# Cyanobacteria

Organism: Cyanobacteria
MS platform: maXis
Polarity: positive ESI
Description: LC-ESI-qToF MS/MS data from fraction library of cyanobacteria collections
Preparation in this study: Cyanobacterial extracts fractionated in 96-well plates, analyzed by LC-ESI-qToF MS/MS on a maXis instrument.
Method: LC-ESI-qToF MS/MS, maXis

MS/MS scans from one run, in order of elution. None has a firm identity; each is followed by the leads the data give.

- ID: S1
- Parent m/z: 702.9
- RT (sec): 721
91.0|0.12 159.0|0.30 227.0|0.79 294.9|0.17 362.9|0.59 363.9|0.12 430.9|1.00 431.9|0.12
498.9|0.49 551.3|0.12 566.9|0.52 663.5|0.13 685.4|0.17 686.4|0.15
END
Probably not a sample metabolite as such: salt cluster ion, C10H6O16F6Na9+. This scan alone may not settle the call. (p = 0.63)

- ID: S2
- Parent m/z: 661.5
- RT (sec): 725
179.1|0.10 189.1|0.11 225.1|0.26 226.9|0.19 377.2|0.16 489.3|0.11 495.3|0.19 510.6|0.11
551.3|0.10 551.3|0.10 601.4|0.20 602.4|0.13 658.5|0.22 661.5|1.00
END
Best ion formula, uncertain: C37H66NaO8+. The call may need more than this one scan.

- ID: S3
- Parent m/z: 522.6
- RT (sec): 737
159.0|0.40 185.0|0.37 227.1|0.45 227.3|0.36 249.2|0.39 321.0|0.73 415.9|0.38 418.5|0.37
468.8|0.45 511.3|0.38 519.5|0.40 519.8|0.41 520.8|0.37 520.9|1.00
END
Best ion formula, uncertain: C36H76N+. This scan alone may not settle the call.

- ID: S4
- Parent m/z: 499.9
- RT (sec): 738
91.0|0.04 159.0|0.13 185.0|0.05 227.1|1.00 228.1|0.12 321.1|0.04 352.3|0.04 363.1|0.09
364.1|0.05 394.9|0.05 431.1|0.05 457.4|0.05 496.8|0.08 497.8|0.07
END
Reads as inorganic or metal-containing ion. This scan alone may not settle the call. (p = 0.70)

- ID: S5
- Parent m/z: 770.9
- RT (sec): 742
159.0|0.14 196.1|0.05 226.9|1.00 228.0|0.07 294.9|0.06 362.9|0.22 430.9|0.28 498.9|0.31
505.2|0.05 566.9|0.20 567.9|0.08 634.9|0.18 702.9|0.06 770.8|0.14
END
Probably not a sample metabolite as such: salt cluster ion, C11H7O18F6Na10+. This scan alone may not settle the call. (p = 0.88)

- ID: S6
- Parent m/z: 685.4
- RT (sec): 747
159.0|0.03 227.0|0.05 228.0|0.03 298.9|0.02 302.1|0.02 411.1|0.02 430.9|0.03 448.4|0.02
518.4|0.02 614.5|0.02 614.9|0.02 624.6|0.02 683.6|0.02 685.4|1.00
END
Best ion formula, uncertain: C42H63NaO4P+. This ion alone may not settle the call.
